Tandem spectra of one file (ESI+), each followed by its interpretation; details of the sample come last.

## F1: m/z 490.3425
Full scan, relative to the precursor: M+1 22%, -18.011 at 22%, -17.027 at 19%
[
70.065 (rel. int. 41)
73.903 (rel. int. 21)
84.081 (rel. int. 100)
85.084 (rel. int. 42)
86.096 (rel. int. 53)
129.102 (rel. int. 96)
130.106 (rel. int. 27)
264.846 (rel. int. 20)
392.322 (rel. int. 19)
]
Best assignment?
Ion C22H45N6O6+, likely [M+H]+ of C22H44N6O6; structure open. Likely class: Polypeptides. The selected precursor is its M+1 isotope peak. tR 15.4 min. Energy setting: 50.

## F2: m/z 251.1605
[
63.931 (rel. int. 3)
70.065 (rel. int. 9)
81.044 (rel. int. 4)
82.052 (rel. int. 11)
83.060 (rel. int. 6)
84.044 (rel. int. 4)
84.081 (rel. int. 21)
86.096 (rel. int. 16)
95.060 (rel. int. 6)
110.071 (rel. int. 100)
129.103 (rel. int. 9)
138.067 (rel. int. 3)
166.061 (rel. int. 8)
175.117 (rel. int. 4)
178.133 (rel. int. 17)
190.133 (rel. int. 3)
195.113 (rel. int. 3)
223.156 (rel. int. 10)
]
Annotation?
Low-mass fragments fit 110.071 C5H8N3+, 86.096 C5H12N+, 84.081 C5H10N+, 70.065 C4H8N+. Possible markers: 110.071 (histidine immonium), 86.096 (leucine or isoleucine immonium), 84.081 (lysine or pipecolate immonium). Candidate ion formulas, none certain: C11H19N6O+ (score 0.08, explains 60%). The spectrum may be mixed. tR 16.2 min. Energy setting: 50.

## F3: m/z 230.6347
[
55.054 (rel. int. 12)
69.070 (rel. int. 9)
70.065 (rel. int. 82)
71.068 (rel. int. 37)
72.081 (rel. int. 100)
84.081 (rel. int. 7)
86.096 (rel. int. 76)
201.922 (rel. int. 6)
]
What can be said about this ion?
No confident match or formula. The spectrum may be mixed. tR 17.2 min. Energy setting: 50.

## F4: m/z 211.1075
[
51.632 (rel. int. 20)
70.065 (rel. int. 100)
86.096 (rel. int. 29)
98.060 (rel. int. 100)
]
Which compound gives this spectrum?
Composition C10H15N2O3+; not identified further. The spectrum may be mixed. tR 18.3 min. Energy setting: 50.
Candidates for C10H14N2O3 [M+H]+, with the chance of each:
- Cyclic-Pro-hyp, O=C1C2CC(O)CN2C(=O)C2CCCN12, p=0.11
- something else, p=0.89
Peaks:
- 70.065 = C4H8N+
- 86.096 = C5H12N+
- 98.060 = C5H8NO+

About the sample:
Species: Escherichia coli
Acquired on: Thermo Orbitrap Exploris 240
This injection: time: 4 h; treatment: untreated growth control; strain: clinical isolate; material: culture supernatant
Project: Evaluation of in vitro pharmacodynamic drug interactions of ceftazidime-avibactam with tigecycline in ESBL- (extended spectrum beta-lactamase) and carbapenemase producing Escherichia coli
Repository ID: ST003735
